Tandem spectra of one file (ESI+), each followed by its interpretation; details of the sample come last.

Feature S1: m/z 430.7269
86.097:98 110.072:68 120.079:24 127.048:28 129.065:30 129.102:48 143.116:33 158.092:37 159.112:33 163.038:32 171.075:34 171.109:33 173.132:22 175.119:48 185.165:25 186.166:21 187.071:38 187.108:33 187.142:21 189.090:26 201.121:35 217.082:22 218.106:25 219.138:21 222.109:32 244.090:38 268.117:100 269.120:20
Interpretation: Fragments with one fitting formula: 86.097 C5H12N+. Possible markers: 86.097 (leucine or isoleucine immonium). Retention 4.3 min.

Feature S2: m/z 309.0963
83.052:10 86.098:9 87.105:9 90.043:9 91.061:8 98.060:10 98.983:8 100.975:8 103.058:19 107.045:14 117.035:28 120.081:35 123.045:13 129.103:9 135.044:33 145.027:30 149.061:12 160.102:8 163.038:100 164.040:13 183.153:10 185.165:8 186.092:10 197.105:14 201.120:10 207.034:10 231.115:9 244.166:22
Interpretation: Neutral losses: C6H10O4 to 163.038. Fragments with one fitting formula: 123.045 C7H7O2+. Retention 4.4 min.

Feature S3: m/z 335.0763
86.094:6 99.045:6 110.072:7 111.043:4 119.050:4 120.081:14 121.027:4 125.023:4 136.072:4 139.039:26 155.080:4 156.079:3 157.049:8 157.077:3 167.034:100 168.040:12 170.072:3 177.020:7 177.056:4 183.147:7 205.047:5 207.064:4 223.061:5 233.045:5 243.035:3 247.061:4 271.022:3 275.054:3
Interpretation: Fragments with one fitting formula: 99.045 C5H7O2+. Retention 4.4 min.

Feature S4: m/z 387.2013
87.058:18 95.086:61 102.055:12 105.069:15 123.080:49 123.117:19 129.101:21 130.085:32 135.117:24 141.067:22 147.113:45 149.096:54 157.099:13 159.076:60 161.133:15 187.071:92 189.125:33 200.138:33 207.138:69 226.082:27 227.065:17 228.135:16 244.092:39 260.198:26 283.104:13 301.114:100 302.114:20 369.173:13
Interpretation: Neutral losses: C6H12O6 to 207.138. Fragments with one fitting formula: 161.133 C12H17+, 135.117 C10H15+, 123.117 C9H15+, 102.055 C4H8NO2+, 95.086 C7H11+. Retention 4.5 min.

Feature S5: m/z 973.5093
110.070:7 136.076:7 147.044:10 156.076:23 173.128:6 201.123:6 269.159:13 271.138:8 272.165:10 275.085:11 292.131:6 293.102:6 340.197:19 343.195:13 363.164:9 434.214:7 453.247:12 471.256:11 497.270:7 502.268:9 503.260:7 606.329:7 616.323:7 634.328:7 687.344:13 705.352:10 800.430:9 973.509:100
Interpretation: Fragments with one fitting formula: 136.076 C8H10NO+. Possible markers: 136.076 (tyrosine immonium). Retention 4.5 min.

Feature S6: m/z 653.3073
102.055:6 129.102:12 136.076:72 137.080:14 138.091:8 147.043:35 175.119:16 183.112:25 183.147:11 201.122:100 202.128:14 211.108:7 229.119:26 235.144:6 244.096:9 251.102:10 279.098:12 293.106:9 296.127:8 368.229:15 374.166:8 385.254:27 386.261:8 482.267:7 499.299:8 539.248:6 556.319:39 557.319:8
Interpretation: Fragments with one fitting formula: 102.055 C4H8NO2+. Retention 4.5 min.

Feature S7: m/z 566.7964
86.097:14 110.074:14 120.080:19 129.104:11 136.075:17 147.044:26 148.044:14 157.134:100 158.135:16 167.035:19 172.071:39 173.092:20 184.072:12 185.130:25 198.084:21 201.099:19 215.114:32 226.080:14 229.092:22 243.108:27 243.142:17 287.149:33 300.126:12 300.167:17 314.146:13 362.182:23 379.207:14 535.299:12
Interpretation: Fragments with one fitting formula: 86.097 C5H12N+. Retention 4.5 min.

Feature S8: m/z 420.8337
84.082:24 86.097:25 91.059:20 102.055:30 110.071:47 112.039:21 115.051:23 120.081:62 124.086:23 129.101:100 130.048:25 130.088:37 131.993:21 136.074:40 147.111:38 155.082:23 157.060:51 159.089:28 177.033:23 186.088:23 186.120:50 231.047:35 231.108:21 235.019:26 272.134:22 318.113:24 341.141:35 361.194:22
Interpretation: Fragments with one fitting formula: 112.039 C5H6NO2+, 102.055 C4H8NO2+, 86.097 C5H12N+, 84.082 C5H10N+. Possible markers: 86.097 (leucine or isoleucine immonium), 84.082 (lysine or pipecolate immonium). Retention 4.5 min.

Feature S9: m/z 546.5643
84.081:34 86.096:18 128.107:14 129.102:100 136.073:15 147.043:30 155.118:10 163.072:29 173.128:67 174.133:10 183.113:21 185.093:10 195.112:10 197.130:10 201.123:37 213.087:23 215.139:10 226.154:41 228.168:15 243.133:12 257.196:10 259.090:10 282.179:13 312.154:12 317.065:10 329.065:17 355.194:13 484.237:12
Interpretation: Fragments with one fitting formula: 86.096 C5H12N+, 84.081 C5H10N+. Possible markers: 86.096 (leucine or isoleucine immonium), 84.081 (lysine or pipecolate immonium). Retention 4.6 min.

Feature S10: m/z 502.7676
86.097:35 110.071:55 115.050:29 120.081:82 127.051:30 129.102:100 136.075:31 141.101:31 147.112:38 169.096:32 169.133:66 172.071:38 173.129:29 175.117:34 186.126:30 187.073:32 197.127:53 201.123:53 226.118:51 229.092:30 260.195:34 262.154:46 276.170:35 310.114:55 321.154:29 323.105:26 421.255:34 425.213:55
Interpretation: Fragments with one fitting formula: 147.112 C6H15N2O2+, 115.050 C4H7N2O2+, 86.097 C5H12N+. Possible markers: 86.097 (leucine or isoleucine immonium). Retention 4.8 min.

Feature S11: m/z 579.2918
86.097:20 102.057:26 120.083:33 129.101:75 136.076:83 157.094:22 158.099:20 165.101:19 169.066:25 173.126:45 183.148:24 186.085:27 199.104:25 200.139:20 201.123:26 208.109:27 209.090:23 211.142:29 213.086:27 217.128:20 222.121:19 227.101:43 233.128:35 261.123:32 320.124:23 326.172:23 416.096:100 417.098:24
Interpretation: Fragments with one fitting formula: 86.097 C5H12N+. Possible markers: 86.097 (leucine or isoleucine immonium). Retention 4.9 min.

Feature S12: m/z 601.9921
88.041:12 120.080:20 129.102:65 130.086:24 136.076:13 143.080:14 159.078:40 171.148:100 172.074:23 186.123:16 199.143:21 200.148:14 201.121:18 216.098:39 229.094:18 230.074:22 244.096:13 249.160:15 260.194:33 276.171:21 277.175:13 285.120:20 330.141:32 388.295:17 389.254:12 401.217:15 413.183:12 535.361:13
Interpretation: Unassigned. Retention 4.9 min.

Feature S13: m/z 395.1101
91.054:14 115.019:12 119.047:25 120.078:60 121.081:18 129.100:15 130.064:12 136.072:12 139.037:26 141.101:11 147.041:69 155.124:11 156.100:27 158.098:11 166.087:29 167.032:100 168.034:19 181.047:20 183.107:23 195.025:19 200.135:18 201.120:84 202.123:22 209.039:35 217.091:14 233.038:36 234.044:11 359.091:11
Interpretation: Neutral losses: 2 H2O to 359.091. Fragments with one fitting formula: 91.054 C7H7+. Retention 5.0 min.

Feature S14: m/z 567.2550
86.099:17 102.051:12 103.054:14[C8H7+] 115.052:24 120.081:56 121.082:21 129.101:30 130.050:20[C5H8NO3+] 132.080:22[C9H10N+] 136.074:31 147.077:76[C5H11N2O3+] 156.078:23[C6H10N3O2+] 158.081:17[C7H12NO3+] 159.092:14[C10H11N2+] 187.087:42[C11H11N2O+] 188.089:12 201.122:14[C9H17N2O3+] 226.114:13[C5H16N5O5+] 229.093:13[C8H13N4O4+] 246.123:100[C13H16N3O2+] 247.125:21 274.117:61 275.125:16 277.114:23[C9H17N4O6+] 294.146:43 295.151:18 304.130:12[C15H18N3O4+] 306.164:14
Interpretation: Ion formula probably C28H35N6O7+. Retention 5.1 min.
Structure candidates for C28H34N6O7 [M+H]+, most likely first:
  NC(=O)CCC(NC(=O)C(CO)NC(=O)C(N)Cc1c[nH]c2ccccc12)C(=O)NC(C=O)Cc1ccc(O)cc1 0.06
  NC(=O)CCC(NC(=O)C(Cc1ccccc1)NC(=O)C(Cc1c[nH]c2ccccc12)NC(=O)C(N)CO)C(=O)O (in silico) 0.06
  not listed 0.88

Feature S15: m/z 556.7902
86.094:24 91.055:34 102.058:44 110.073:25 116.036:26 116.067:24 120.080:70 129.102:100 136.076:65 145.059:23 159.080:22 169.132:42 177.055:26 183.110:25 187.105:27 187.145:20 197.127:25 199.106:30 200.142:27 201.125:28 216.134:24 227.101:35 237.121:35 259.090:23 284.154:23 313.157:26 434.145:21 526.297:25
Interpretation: Fragments with one fitting formula: 136.076 C8H10NO+, 91.055 C7H7+. Possible markers: 136.076 (tyrosine immonium), 91.055 (benzyl or tropylium). Retention 5.1 min.

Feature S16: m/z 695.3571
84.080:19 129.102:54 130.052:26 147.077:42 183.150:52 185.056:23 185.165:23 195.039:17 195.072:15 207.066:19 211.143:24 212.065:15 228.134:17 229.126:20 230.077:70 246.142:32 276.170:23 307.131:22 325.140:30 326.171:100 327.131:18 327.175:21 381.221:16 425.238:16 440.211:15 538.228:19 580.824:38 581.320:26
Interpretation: Fragments with one fitting formula: 84.080 C5H10N+. Possible markers: 84.080 (lysine or pipecolate immonium). Retention 5.2 min.

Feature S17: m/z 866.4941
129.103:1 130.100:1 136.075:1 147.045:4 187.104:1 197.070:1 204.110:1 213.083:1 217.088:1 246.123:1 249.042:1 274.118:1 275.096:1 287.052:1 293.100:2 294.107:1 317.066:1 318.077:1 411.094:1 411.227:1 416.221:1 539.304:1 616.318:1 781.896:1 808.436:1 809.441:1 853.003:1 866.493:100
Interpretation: Unknown. Retention 5.2 min.

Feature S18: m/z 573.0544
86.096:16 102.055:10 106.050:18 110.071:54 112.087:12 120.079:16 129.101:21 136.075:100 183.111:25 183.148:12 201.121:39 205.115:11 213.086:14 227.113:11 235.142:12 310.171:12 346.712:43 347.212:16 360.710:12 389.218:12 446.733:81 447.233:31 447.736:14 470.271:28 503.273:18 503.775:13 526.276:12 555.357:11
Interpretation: Fragments with one fitting formula: 110.071 C5H8N3+, 106.050 C3H8NO3+, 102.055 C4H8NO2+, 86.096 C5H12N+. Possible markers: 110.071 (histidine immonium), 86.096 (leucine or isoleucine immonium). Retention 5.3 min.

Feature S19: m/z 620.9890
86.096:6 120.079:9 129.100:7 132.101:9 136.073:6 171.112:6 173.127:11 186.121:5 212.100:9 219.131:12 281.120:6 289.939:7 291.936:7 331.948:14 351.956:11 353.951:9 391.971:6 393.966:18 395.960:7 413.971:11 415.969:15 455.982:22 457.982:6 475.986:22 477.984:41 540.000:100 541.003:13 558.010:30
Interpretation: Likely inorganic or metal-containing ion. Retention 5.3 min.

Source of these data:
Organism: Solanum tuberosum
Instrument: maXis Impact
Study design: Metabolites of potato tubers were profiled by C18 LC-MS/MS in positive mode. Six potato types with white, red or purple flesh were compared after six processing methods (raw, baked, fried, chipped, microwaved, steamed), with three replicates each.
This injection: treatment: Baked; strain: Purple Majesty; flesh color: Purple; material: potato tuber; method: C18 reversed-phase, positive polarity, maXis Impact
Title: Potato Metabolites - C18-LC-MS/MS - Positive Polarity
Keywords: Potato metabolites
